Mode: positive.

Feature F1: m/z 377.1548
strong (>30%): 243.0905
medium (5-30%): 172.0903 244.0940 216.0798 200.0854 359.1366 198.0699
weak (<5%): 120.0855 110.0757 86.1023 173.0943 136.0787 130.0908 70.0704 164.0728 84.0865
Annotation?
Formula candidates: C19H25N2O4S+, score 0.21. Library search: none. Elutes at 3.3 min.

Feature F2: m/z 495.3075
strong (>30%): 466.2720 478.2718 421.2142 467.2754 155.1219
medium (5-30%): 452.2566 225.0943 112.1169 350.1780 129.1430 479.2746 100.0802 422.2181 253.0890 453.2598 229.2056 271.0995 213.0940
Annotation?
Formula candidates: C26H43N2O7+, score 0.10. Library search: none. Elutes at 3.3 min.

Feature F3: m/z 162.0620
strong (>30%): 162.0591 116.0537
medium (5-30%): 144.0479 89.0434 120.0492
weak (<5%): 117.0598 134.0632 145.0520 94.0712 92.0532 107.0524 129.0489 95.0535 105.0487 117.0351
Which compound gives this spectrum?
Likely formula C6H11NO2S ([M+H]+, ion C6H12NO2S+). Elutes at 3.5 min.
Peaks: 162.0591: C6H12NO2S+ (precursor); 144.0479: C6H10NOS+ loss of H2O; 134.0632: C5H12NOS+ loss of CO; 120.0492: C4H10NOS+ loss of C2H2O; 116.0537: C5H10NS+ loss of CH2O2; 92.0532: C3H10NS+ loss of C3H2O2; 89.0434: C4H9S+ loss of C2H3NO2

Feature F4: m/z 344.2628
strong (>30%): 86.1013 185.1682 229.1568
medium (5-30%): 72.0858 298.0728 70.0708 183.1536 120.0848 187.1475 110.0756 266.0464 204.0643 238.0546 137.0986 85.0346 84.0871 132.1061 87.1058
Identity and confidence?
No confident formula. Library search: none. Elutes at 3.5 min.

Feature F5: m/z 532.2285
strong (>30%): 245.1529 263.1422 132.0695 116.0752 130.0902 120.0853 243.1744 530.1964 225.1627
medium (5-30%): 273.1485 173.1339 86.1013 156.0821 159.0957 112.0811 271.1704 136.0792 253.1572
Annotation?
Formula candidates: C28H33F3N3O2S+, score 0.36. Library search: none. Elutes at 3.9 min.

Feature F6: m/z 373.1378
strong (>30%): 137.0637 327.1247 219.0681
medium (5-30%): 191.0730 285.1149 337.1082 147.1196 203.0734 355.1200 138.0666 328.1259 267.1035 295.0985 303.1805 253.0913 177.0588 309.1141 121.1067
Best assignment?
Likely calcium adduct ion: CaC12H29O10+. Elutes at 4.1 min.

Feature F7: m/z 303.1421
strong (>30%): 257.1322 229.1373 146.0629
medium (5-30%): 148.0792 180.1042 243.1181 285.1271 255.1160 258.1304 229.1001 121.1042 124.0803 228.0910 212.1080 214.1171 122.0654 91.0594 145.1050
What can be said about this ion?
No confident formula. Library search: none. Elutes at 4.2 min.

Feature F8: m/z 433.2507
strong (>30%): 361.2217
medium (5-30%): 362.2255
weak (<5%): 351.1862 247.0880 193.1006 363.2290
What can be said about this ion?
Formula candidates: C27H33N2O3+, score 0.49. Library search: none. Elutes at 4.3 min.

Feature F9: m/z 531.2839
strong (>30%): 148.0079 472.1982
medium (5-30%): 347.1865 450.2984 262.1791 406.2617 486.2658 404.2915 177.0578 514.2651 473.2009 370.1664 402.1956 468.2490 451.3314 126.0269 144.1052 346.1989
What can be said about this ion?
Mass differences fit CH3NO to 486.2658. No confident formula. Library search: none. Elutes at 4.4 min.

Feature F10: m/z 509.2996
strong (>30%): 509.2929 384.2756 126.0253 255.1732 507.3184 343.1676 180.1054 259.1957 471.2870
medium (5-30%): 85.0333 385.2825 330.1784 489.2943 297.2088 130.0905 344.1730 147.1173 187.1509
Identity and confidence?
Mass differences fit HF to 489.2943. No confident formula. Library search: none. Elutes at 4.5 min.

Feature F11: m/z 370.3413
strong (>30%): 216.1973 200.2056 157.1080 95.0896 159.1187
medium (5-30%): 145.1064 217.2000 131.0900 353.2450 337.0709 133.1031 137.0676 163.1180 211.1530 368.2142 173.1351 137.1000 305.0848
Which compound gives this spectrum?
No confident formula. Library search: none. Elutes at 4.5 min.

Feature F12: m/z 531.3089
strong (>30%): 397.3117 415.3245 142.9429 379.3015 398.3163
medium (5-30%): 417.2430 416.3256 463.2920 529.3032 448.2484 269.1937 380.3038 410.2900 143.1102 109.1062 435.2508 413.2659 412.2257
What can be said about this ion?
Ion formula probably C27H48O8P+. Much of the strong signal is not assigned to this ion. Elutes at 4.8 min.

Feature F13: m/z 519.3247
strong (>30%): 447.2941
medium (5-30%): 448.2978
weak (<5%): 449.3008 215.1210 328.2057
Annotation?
Formula candidates: C32H43N2O4+, score 0.21. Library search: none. Elutes at 5.2 min.

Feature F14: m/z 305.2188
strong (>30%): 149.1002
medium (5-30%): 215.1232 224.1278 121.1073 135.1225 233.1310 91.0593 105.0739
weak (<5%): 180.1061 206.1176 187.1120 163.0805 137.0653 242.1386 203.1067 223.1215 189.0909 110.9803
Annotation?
Formula candidates: C16H33O3S+, score 0.08. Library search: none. Elutes at 5.3 min.

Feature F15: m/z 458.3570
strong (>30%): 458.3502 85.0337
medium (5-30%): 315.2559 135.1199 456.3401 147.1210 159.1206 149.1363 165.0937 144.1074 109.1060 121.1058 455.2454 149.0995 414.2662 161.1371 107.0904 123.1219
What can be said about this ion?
No confident formula. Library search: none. Elutes at 6.0 min.

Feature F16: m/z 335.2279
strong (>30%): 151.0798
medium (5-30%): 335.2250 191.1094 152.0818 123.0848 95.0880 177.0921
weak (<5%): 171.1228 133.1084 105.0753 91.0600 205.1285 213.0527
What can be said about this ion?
Formula candidates: C17H35O4S+, score 0.11. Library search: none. Elutes at 6.1 min.

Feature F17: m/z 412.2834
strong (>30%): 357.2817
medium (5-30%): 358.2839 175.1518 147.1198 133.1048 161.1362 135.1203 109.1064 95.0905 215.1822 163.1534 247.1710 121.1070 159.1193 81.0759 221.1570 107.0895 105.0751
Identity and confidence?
Ion formula probably C26H38NO3+. This spectrum alone may not be enough to confirm it. Elutes at 6.3 min.

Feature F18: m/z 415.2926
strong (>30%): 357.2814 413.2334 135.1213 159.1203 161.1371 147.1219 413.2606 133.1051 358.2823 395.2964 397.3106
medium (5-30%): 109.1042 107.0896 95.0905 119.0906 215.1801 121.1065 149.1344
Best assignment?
No confident formula. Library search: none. Elutes at 6.3 min.

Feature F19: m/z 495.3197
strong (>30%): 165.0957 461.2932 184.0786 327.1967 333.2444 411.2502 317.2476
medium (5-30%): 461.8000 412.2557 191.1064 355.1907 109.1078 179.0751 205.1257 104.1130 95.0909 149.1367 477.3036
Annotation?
Ion formula probably C23H48N2O7P+. Another ion of the same compound would help confirm this. Elutes at 6.4 min.
Peaks: 411.2502: C19H40O7P+ loss of C4H8N2; 355.1907: C15H32O7P+; 327.1967: C14H32O6P+; 191.1064: C12H15O2+

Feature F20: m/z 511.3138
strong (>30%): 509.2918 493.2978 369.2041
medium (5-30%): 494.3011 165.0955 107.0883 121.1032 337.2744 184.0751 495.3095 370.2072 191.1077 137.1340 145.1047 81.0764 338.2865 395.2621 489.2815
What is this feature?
No confident formula. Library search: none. Elutes at 6.6 min.

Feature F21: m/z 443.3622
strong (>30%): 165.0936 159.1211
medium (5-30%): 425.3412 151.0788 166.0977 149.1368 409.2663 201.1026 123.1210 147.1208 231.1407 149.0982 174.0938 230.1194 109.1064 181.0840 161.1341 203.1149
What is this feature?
No confident formula. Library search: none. Elutes at 6.9 min.

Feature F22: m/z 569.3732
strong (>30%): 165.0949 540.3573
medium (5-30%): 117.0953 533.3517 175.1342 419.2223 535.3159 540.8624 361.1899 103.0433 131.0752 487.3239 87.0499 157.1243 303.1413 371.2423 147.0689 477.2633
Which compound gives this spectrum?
Mass differences fit 2 H2O to 533.3517. No confident formula. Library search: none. Elutes at 7.4 min.

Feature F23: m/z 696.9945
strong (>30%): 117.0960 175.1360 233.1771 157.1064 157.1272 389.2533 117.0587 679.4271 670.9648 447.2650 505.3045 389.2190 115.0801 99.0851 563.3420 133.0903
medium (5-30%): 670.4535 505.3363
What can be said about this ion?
No confident formula. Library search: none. Elutes at 8.7 min.

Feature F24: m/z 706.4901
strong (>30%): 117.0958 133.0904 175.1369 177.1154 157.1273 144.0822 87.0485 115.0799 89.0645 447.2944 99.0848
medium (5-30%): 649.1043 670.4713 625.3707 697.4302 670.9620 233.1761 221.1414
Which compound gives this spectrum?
Mass differences fit 2 H2O to 670.4713. No confident formula. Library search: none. Elutes at 9.1 min.

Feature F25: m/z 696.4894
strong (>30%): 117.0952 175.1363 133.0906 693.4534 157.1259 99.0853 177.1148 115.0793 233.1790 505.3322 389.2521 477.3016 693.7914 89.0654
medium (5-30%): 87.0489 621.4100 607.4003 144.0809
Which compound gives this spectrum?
No confident formula. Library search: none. Elutes at 9.3 min.

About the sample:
Sample origin: Mus musculus
Mass spectrometer: impact
Study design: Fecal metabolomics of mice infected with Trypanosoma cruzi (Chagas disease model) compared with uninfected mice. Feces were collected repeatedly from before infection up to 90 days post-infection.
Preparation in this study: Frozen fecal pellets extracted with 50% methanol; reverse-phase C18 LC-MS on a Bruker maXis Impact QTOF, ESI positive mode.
Sample metadata: method: LC-MS C18 positive ESI, maXis Impact; treatment: uninfected control; extract: 50% methanol; time: day 0 post-infection; latitude and longitude as deposited: 32.84 N, 117.26 W; health: healthy; material: feces; infection phase: pre
